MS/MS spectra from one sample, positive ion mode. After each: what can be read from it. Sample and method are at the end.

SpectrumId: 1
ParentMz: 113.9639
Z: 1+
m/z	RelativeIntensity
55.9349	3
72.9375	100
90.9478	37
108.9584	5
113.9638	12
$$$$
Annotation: Reads as iron adduct ion (FeC2H4NO+). (p = 0.97). Retention 175 s.

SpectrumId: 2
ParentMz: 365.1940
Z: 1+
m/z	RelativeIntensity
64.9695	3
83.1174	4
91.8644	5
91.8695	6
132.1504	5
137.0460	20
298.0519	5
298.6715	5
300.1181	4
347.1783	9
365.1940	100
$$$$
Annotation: Best ion formula, uncertain: C18H30NaO6+. This scan alone may not settle the call. Retention 174 s.

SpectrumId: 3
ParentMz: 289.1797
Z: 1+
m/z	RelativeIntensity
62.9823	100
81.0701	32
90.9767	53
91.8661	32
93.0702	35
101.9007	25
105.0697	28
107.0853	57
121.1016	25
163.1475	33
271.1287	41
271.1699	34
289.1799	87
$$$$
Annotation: Best ion formula, uncertain: C18H25O3+. Retention 172 s.

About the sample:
Organism: Ceratotherium simum simum (southern white rhinoceros)
Acquired on: Q Exactive
Preparation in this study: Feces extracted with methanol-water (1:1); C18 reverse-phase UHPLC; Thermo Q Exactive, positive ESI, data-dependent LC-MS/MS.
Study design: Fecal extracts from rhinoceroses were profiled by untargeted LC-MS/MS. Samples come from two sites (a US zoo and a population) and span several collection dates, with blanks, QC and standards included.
Sample: setting: zoo; material: feces; extract: methanol-water (1:1); method: C18 reverse phase, positive ESI, Q Exactive; health: healthy; latitude and longitude as deposited: 32.88 N, 117.23 W; sex: female
Dataset: SD Zoo - Rhino fecal samples 2019
